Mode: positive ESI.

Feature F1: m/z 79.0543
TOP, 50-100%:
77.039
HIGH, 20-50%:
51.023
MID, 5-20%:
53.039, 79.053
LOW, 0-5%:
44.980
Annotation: Tentative composition C6H7+.

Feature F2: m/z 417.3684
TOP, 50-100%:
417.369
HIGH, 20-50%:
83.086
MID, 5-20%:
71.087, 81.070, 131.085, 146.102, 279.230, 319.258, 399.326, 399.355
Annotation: Tentative formulas, best first: C23H49N2O4+ 0.38. By mass alone: 131.085 C10H11+, 83.086 C6H11+, 81.070 C6H9+, 71.087 C5H11+.

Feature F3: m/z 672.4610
TOP, 50-100%:
44.050 [C2H6N+], 454.290 [C21H45NO7P+]
HIGH, 20-50%:
62.060 [C2H8NO+], 219.171, 313.274 [C19H37O3+], 436.280 [C21H43NO6P+], 672.471
MID, 5-20%:
184.072 [C5H15NO4P+], 393.242 [C19H38O6P+], 455.291
Annotation: Tentatively the lipid PC 28:3 (C36H66NO8P, [M+H]+).

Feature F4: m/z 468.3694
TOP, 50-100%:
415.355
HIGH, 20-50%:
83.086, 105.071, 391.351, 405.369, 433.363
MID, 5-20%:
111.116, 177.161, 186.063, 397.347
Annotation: By mass alone: 111.116 C8H15+, 105.071 C8H9+, 83.086 C6H11+.

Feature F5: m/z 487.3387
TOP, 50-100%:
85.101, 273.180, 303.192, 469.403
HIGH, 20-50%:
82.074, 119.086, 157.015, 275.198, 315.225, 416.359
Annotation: By mass alone: 119.086 C9H11+, 85.101 C6H13+.

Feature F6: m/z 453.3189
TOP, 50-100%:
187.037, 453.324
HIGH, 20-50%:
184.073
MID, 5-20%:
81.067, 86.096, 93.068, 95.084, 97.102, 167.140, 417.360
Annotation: By mass alone: 97.102 C7H13+, 86.096 C5H12N+.

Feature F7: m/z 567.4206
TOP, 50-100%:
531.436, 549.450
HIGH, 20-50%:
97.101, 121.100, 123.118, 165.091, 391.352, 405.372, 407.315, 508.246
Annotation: By mass alone: 97.101 C7H13+.

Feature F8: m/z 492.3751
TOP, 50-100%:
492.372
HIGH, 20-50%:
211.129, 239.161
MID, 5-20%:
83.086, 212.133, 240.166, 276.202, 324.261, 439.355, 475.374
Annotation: By mass alone: 83.086 C6H11+.

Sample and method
Sample origin: Homo sapiens
Acquired on: 6545 Q-TOF LC/MS
Study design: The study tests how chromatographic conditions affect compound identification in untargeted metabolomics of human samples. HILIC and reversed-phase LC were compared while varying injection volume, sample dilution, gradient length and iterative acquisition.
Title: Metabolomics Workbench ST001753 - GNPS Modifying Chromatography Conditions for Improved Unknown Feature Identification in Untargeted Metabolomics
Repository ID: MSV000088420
